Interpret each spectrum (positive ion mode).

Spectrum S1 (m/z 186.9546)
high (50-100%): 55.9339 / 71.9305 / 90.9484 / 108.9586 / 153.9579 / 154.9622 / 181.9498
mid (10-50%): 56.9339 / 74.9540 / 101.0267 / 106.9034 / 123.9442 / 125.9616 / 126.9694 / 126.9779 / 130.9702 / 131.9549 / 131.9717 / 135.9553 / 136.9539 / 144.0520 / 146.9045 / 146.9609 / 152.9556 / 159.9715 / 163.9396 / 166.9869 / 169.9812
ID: Likely inorganic or metal-containing ion. Estimated probability 0.65. RT = 1.1 min

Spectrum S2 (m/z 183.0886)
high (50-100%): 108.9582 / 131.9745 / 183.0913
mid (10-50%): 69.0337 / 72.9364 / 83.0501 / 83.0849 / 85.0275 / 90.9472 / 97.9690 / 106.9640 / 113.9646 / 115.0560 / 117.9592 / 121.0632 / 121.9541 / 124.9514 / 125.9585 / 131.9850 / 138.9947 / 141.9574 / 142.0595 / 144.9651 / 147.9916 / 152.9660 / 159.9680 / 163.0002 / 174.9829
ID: No confident formula. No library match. RT = 1.3 min

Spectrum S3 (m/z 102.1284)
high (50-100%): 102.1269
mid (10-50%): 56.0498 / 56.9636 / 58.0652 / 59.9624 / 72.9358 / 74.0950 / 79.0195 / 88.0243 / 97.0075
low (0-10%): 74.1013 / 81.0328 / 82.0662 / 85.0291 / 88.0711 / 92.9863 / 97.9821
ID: By mass alone: 58.0652 C3H8N+. No confident formula. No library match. RT = 1.8 min

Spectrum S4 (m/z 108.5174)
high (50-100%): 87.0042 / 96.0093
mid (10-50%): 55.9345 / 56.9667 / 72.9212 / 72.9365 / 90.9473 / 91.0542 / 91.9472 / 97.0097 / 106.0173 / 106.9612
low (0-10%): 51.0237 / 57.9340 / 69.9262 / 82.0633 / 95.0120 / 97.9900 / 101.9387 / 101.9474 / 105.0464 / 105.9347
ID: No confident formula. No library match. RT = 6.6 min

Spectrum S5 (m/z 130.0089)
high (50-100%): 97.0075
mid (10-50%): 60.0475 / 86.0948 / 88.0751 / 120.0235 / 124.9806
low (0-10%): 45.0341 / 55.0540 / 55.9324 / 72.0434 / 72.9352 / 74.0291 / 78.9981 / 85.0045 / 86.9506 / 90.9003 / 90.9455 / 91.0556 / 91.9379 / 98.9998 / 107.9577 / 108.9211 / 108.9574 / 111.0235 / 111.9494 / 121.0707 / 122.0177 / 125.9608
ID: No confident formula. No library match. RT = 6.9 min

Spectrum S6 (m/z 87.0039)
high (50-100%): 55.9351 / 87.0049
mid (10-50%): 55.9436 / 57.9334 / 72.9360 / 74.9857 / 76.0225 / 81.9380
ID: Likely inorganic or metal-containing ion. Estimated probability 0.80. RT = 7.6 min

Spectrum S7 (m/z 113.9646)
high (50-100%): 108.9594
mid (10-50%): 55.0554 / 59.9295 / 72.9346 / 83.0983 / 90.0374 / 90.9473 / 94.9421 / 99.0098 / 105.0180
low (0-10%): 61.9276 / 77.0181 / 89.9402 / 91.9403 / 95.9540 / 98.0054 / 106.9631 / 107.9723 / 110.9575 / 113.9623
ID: Likely inorganic or metal-containing ion. Estimated probability 0.65. RT = 8.8 min

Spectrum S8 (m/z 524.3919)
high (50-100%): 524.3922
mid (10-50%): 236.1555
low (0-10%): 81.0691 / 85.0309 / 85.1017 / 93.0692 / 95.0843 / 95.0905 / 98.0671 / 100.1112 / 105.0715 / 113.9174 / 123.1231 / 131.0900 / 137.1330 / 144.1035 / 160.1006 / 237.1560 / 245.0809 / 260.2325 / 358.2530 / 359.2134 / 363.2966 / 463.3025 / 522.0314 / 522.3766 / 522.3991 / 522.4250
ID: Best ion formula, uncertain: C30H54NO6+. This scan alone may not settle the call. RT = 9.3 min

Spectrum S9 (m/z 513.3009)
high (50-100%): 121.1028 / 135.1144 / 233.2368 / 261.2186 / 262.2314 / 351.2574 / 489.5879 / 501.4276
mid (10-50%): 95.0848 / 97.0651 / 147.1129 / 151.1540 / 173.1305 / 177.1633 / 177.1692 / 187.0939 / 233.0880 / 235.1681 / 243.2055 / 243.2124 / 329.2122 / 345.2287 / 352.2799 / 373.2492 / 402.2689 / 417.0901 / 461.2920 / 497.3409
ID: By mass alone: 147.1129 C6H15N2O2+, 97.0651 C6H9O+, 95.0848 C7H11+. No confident formula. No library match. RT = 9.4 min

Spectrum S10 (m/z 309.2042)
high (50-100%): 165.0912 [C10H13O2+] / 235.1680 [C15H23O2+ (loss of C3H6O2)]
mid (10-50%): 109.0990 / 110.1111 / 125.1001 / 137.1363 / 151.0759 [C9H11O2+] / 171.1192 / 177.1331 / 236.1717 / 236.1843 / 237.0040 / 263.2003 [C17H27O2+ (loss of CH2O2)] / 291.2001
low (0-10%): 93.0711 / 102.9723 / 107.0871 / 109.0647 [C7H9O+] / 110.0746 / 117.0709 / 133.0978 / 166.0940 / 171.1003 / 191.9685 / 208.0144 / 235.2013 / 281.0100 / 282.8957
ID: Best ion formula, uncertain: C18H29O4+. This scan alone may not settle the call. Estimated probability 0.85. RT = 9.5 min

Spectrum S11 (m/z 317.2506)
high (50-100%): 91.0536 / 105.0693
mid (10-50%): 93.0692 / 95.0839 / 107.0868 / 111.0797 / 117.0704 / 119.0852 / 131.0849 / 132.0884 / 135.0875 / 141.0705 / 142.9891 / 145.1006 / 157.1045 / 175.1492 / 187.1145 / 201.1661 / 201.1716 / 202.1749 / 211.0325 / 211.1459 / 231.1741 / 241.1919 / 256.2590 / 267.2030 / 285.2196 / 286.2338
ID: Ranked ion formulas (unconfirmed): C18H37O2S+ (score 0.61, explains 57%). The first would be C18H36O2S as [M+H]+. Assuming C18H37O2S+: fragment formulas: 201.1661 C12H25S+, 187.1145 C10H19OS+, 157.1045 C9H17S+, 119.0852 C9H11+, 111.0797 C7H11O+, 105.0693 C8H9+, 93.0692 C7H9+, 91.0536 C7H7+. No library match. RT = 10.4 min

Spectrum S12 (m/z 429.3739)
high (50-100%): 165.0904 [C10H13O2+]
mid (10-50%): 149.0940 / 163.1111 [C11H15O+] / 166.1018 / 177.0912 [C11H13O2+] / 191.1035 / 191.1133 / 219.1373 [C14H19O2+] / 429.3739 [C29H49O2+ precursor]
low (0-10%): 81.0680 / 95.0849 [C7H11+] / 96.0896 / 109.0997 / 135.0795 [C9H11O+] / 137.0953 [C9H13O+] / 138.1042 / 152.0872 / 161.0996 / 175.1160 / 179.1059 [C11H15O2+] / 187.1083 / 192.1113 / 205.1218 [C13H17O2+] / 206.1714 / 215.1474 / 233.1514 / 304.2437 / 317.2476 [C21H33O2+]
ID: Ion formula C29H49O2+; adduct and structure open. This scan alone may not settle the call. Estimated probability 0.92. RT = 12.0 min.
Structure candidates for C29H48O2 [M+H]+, most likely first: Cc1c(C)c2c(c(C)c1O)CCC(C)(C=CCC(C)CCCC(C)CCCC(C)C)O2: 0.21; not listed: 0.79

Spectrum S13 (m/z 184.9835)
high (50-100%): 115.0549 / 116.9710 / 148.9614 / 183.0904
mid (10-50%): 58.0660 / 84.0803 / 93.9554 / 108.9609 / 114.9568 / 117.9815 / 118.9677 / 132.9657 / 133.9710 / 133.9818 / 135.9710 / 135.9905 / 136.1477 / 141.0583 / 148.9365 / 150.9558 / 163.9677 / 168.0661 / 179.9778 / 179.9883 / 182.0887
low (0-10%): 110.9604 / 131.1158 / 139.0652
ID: No confident formula. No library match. RT = 14.0 min

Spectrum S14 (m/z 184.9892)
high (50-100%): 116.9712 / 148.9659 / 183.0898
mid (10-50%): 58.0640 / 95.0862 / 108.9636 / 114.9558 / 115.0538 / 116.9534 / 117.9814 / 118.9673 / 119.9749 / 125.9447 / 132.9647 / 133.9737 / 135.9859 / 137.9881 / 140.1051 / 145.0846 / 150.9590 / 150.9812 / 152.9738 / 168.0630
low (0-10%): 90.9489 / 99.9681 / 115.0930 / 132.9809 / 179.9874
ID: Likely inorganic or metal-containing ion. Estimated probability 0.65. RT = 14.0 min

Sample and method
Species: Dictyotales
Mass spectrometer: UHPLC-ESI-MS qTof
Preparation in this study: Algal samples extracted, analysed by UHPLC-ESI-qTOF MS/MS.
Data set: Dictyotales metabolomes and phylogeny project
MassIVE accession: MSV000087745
